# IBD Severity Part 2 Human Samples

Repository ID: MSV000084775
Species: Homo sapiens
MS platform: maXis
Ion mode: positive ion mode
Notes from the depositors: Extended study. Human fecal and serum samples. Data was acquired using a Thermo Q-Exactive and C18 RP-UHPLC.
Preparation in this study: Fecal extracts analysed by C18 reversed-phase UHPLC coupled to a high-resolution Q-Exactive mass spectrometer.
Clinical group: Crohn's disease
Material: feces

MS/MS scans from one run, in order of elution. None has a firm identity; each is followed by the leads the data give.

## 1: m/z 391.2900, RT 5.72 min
145.1006:999[C11H13+] 147.1160:623[C11H15+] 309.2581:556[C23H33+] 199.1481:471[C15H19+] 213.1639:388[C16H21+] 105.0696:309[C8H9+] 133.1010:298[C10H13+] 325.2517:252[C23H33O+] 107.0851:250[C8H11+] 149.1327:243[C11H17+] 310.2600:237 159.1168:229[C12H15+] 185.1330:222[C14H17+] 201.1636:219[C15H21+] 355.2614:217[C24H35O2+] 227.1811:186 131.0853:185[C10H11+] 161.1326:185[C12H17+]
[M+H]+ of C24H38O4; best candidate, uncertain: 12-Ketolithocholic acid, CC(CCC(=O)O)C1CCC2C3CCC4CC(O)CCC4(C)C3CC(=O)C12C. Class: Steroids and steroid derivatives. Confidence 0.50.
Candidates for C24H38O4 [M+H]+, with the chance of each: 0.50 12-Ketolithocholic acid, CC(CCC(=O)O)C1CCC2C3CCC4CC(O)CCC4(C)C3CC(=O)C12C | 0.04 7beta-Hydroxy-12-oxo-5beta-cholan-24-oic Acid, CC(CCC(=O)O)C1CCC2C3C(O)CC4CCCCC4(C)C3CC(=O)C12C | 0.46 other

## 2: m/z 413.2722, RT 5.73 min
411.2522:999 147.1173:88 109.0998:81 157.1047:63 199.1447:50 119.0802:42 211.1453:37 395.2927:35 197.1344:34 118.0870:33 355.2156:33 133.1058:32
The ion is C24H38NaO4+. Another ion of the same compound would help confirm this.

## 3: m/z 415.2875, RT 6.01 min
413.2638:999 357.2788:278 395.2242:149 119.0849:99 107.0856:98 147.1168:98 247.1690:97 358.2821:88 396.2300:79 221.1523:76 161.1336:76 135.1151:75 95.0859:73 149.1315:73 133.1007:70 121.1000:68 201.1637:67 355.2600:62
The ion is C24H40NaO4+. A better scan would help confirm this.

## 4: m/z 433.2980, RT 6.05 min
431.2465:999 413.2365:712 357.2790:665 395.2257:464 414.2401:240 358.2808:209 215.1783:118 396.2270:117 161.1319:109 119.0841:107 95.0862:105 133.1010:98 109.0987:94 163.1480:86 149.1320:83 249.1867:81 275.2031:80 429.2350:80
Best ion formula, uncertain: C24H42NaO5+. Another ion of the same compound would help confirm this. Some main peaks are unassigned, so the spectrum may be mixed.

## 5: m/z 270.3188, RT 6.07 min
270.3163:999[C18H40N+ (precursor)] 186.2212:650[C12H28N+] 85.1012:53[C6H13+] 102.1249:43 131.0010:43 187.2257:39
Best ion formula, uncertain: C18H40N+. A better scan would help confirm this. Confidence 0.68.

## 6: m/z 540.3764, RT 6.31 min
166.0860:999[C9H12NO2+ from *NC(Cc1ccccc1)C(=O)O] 120.0802:579[C8H10N+ phenylalanine immonium] 339.2675:371[C24H35O+] 504.3462:339[C33H46NO3+] 321.2565:243[C24H33+] 340.2718:151 225.1624:89[C17H21+] 239.1788:88[C18H23+] 505.3482:86 322.2640:85 167.0901:84 211.1469:80[C16H19+] 229.1595:74[C16H21O+] 215.1794:72[C16H23+] 147.1174:70[C11H15+] 135.1146:67[C10H15+] 243.1727:64[C17H23O+] 201.1624:64[C15H21+]
[M+H]+ of C33H49NO5, probably Phe-DCA, CC(CCC(=O)NC(Cc1ccccc1)C(=O)O)C1CCC2C3CCC4CC(O)CCC4(C)C3CC(O)C12C. Confidence 0.72.
Candidates for C33H49NO5 [M+H]+, with the chance of each: 0.72 Phe-DCA, CC(CCC(=O)NC(Cc1ccccc1)C(=O)O)C1CCC2C3CCC4CC(O)CCC4(C)C3CC(O)C12C | 0.04 Phenylalanine conjugated chenodeoxycholic acid, CC(CCC(=O)NC(Cc1ccccc1)C(=O)O)C1CCC2C3C(O)CC4CC(O)CCC4(C)C3CCC12C | 0.24 other

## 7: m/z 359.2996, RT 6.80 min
107.0855:999[C8H11+] 135.1165:969[C10H15+] 121.1008:763[C9H13+] 95.0850:739[C7H11+] 149.1324:584[C11H17+] 81.0701:572[C6H9+] 93.0694:519[C7H9+] 109.1008:502[C8H13+] 133.1001:386[C10H13+] 163.1480:320[C12H19+] 79.0535:265[C6H7+] 119.0850:232[C9H11+] 161.1326:230[C12H17+] 147.1169:225[C11H15+] 67.0544:207[C5H7+] 123.1151:198[C9H15+] 105.0690:154[C8H9+] 159.1166:151[C12H15+]
[M+H-H2O]+ of C24H40O3; best candidate, uncertain: Lithocholic acid, CC(CCC(=O)O)C1CCC2C3CCC4CC(O)CCC4(C)C3CCC12C. Confidence 0.60.
Candidates for C24H40O3 [M+H-H2O]+, with the chance of each: 0.60 Lithocholic acid, CC(CCC(=O)O)C1CCC2C3CCC4CC(O)CCC4(C)C3CCC12C | 0.04 CC(CCC(=O)O)C1CCC2C3CCC4CCCC(O)C4(C)C3CCC12C | 0.03 7alpha-Hydroxy-5beta-cholan-24-oic Acid, CC(CCC(=O)O)C1CCC2C3C(O)CC4CCCCC4(C)C3CCC12C | 0.33 other

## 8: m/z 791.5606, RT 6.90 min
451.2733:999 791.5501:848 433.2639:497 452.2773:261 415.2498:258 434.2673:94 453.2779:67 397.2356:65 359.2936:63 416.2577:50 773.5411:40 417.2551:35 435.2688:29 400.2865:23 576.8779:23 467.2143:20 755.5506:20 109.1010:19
The ion is C48H80KO6+. Another ion of the same compound would help confirm this. Some main peaks are unassigned, so the spectrum may be mixed.

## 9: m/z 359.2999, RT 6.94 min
121.1010:999[C9H13+] 135.1165:929[C10H15+] 149.1316:888[C11H17+] 95.0852:808[C7H11+] 107.0851:680[C8H11+] 109.1003:580[C8H13+] 93.0697:478[C7H9+] 163.1481:411[C12H19+] 133.1001:370[C10H13+] 81.0695:346[C6H9+] 147.1160:295[C11H15+] 119.0837:205[C9H11+] 123.1161:184[C9H15+] 105.0697:181[C8H9+] 145.1009:179[C11H13+] 67.0535:173[C5H7+] 161.1305:171[C12H17+] 189.1631:149[C14H21+]
[M+H-H2O]+ of C24H40O3; best candidate, uncertain: Lithocholic acid, CC(CCC(=O)O)C1CCC2C3CCC4CC(O)CCC4(C)C3CCC12C. Class: Steroids and steroid derivatives. Confidence 0.60.
Candidates for C24H40O3 [M+H-H2O]+, with the chance of each: 0.60 Lithocholic acid, CC(CCC(=O)O)C1CCC2C3CCC4CC(O)CCC4(C)C3CCC12C | 0.04 CC(CCC(=O)O)C1CCC2C3CCC4CCCC(O)C4(C)C3CCC12C | 0.03 7alpha-Hydroxy-5beta-cholan-24-oic Acid, CC(CCC(=O)O)C1CCC2C3C(O)CC4CCCCC4(C)C3CCC12C | 0.33 other

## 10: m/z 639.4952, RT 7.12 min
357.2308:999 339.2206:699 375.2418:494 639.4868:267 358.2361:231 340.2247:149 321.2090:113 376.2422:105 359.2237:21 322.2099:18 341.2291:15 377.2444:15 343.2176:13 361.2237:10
Best ion formula, uncertain: C36H67N2O7+. The call may need more than this one scan.

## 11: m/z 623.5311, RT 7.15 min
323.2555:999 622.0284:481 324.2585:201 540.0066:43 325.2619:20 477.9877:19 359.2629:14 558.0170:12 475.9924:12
Best ion formula, uncertain: C36H72NaO6+. A better scan would help confirm this. Confidence 0.86.

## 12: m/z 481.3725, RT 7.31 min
481.3679:999[C30H50NaO3+ (precursor)] 135.1150:305 149.1326:286[C11H17+] 161.1317:285[C12H17+] 163.1483:277[C12H19+] 423.3645:276[C30H47O+] 203.1802:211[C15H23+] 109.0996:192 229.1915:192 191.1811:177 95.0862:157[C7H11+] 441.3743:155[C30H49O2+] 123.1163:153[C9H15+] 215.1788:152[C16H23+] 175.1465:149 133.0995:144 177.1654:143 221.1880:141
Likely formula C30H50O3 ([M+Na]+, ion C30H50NaO3+). A better scan would help confirm this. Confidence 0.80.

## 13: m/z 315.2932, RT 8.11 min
107.0851:999[C8H11+] 121.1006:594[C9H13+] 135.1162:592[C10H15+] 95.0851:592[C7H11+] 81.0699:523[C6H9+] 93.0697:489[C7H9+] 69.0695:437[C5H9+] 149.1313:398[C11H17+] 97.1006:390[C7H13+] 83.0848:374[C6H11+] 79.0536:299[C6H7+] 97.0640:256[C6H9O+] 163.1485:201[C12H19+] 109.0995:192[C8H13+] 111.1161:181[C8H15+] 125.0957:177[C8H13O+] 111.0787:159[C7H11O+] 139.1112:149[C9H15O+]
Best ion formula, uncertain: C19H39O3+. A better scan would help confirm this. Confidence 0.62.

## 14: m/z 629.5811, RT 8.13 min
297.2786:999[C19H37O2+] 265.2525:564[C18H33O+] 247.2420:470[C18H31+] 298.2818:209 266.2565:136 248.2448:99 135.1163:80[C10H15+] 149.1317:70[C11H17+] 163.1483:63[C12H19+] 121.1006:61[C9H13+] 191.1799:49[C14H23+] 97.1006:48[C7H13+] 95.0851:46[C7H11+] 153.1268:44[C10H17O+] 177.1624:43[C13H21+] 109.1005:41[C8H13+] 111.1170:40 111.0804:36
Best ion formula, uncertain: C38H77O6+. A better scan would help confirm this. Confidence 0.87.
Candidates for C19H38O3 [2M+H]+, with the chance of each: 0.14 Methyl 12-hydroxyoctadecanoate, CCCCCCC(O)CCCCCCCCCCC(=O)OC | 0.10 methyl 11-hydroxyoctadecanoate, CCCCCCCC(O)CCCCCCCCCC(=O)OC | 0.09 methyl 10-hydroxyoctadecanoate, CCCCCCCCC(O)CCCCCCCCC(=O)OC | 0.04 methyl (9R)-9-hydroxyoctadecanoate, CCCCCCCCCC(O)CCCCCCCC(=O)OC | 0.03 methyl 14-hydroxyoctadecanoate, CCCCC(O)CCCCCCCCCCCCC(=O)OC | 0.60 other

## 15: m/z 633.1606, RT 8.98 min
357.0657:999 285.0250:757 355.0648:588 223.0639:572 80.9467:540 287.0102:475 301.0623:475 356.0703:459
Likely siloxane background ion. A better scan would help confirm this. Confidence 0.93.

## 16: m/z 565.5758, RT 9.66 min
282.2788:999[C18H36NO+] 310.3110:826[C20H40NO+] 283.2851:224 327.3376:216[C20H43N2O+] 309.3248:205[C20H41N2+] 299.3036:162[C18H39N2O+] 311.3109:121 281.2894:94 328.3386:56 215.0626:50 203.0604:41 284.8255:38 194.0837:37
Tentatively N-[2-(hexadecanoylamino)ethyl]octadecanamide, CCCCCCCCCCCCCCCCCC(=O)NCCNC(=O)CCCCCCCCCCCCCCC or a related isomer (C36H72N2O2, [M+H]+). A better scan would help confirm this. Confidence 0.68.
Candidates for C36H72N2O2 [M+H]+, with the chance of each: 0.68 N-[2-(hexadecanoylamino)ethyl]octadecanamide, CCCCCCCCCCCCCCCCCC(=O)NCCNC(=O)CCCCCCCCCCCCCCC | 0.32 other

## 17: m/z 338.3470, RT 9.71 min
83.0854:999[C6H11+] 97.1004:895[C7H13+] 69.0698:700[C5H9+] 81.0692:694[C6H9+] 95.0852:641[C7H11+] 135.1156:629[C10H15+] 107.0850:587[C8H11+] 93.0692:559[C7H9+] 100.0757:549[C5H10NO+] 121.1011:451[C9H13+] 125.0952:414[C8H13O+] 109.1004:330[C8H13+] 97.0629:296[C6H9O+] 149.1307:290[C11H17+] 111.0792:289[C7H11O+] 128.1059:264[C7H14NO+] 79.0545:256[C6H7+] 71.0851:241[C5H11+]
Likely formula C22H43NO ([M+H]+, ion C22H44NO+). A better scan would help confirm this. Confidence 0.78.

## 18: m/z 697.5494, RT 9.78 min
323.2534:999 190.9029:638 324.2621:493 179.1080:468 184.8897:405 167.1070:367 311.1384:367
Likely inorganic or metal-containing ion. A better scan would help confirm this. Confidence 0.78.

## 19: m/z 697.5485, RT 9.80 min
323.2561:999 397.2737:259[C24H38NaO3+] 223.0945:172 383.2332:116
Likely formula C42H74O6 ([M+Na]+, ion C42H74NaO6+). Another ion of the same compound would help confirm this. Confidence 0.79.

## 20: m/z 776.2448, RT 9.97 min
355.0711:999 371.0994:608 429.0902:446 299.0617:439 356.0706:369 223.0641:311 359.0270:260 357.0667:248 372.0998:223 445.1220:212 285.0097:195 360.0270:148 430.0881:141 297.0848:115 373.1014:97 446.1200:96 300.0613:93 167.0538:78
Likely siloxane background ion. Confidence 0.95.

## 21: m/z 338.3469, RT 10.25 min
83.0851:999[C6H11+] 69.0695:737[C5H9+] 97.1004:576[C7H13+] 107.0848:543[C8H11+] 95.0862:511[C7H11+] 93.0699:478[C7H9+] 121.1002:433[C9H13+] 135.1155:405[C10H15+] 109.1000:396[C8H13+] 100.0757:383[C5H10NO+] 149.1310:383[C11H17+] 111.0799:381[C7H11O+] 79.0541:344[C6H7+] 81.0690:334[C6H9+] 139.1112:301[C9H15O+] 86.0600:299[C4H8NO+] 97.0637:299[C6H9O+] 114.0906:244[C6H12NO+]
Likely formula C22H43NO ([M+H]+, ion C22H44NO+). Confidence 0.92.

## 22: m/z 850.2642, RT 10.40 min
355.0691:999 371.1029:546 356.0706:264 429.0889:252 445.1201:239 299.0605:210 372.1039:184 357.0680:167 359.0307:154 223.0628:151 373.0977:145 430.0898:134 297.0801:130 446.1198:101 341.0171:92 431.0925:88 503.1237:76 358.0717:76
Likely siloxane background ion. Confidence 0.95.

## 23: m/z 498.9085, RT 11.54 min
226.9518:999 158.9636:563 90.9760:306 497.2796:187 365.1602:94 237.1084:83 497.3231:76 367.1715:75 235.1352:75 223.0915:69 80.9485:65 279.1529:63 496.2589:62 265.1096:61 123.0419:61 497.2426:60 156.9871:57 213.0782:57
Likely inorganic or metal-containing ion. Confidence 0.80.

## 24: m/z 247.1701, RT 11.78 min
124.0866:999[C6H10N3+] 148.0858:238[C8H10N3+] 107.0594:186[C6H7N2+] 66.0343:122[C4H4N+] 83.0587:53[C4H7N2+] 125.0887:41 189.1106:41[C10H13N4+]
Best ion formula, uncertain: C12H19N6+. Confidence 0.74.

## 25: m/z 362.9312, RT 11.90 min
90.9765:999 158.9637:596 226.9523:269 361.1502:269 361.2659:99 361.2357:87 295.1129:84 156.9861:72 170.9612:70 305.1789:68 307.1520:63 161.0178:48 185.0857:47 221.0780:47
Likely inorganic or metal-containing ion. Confidence 0.80.
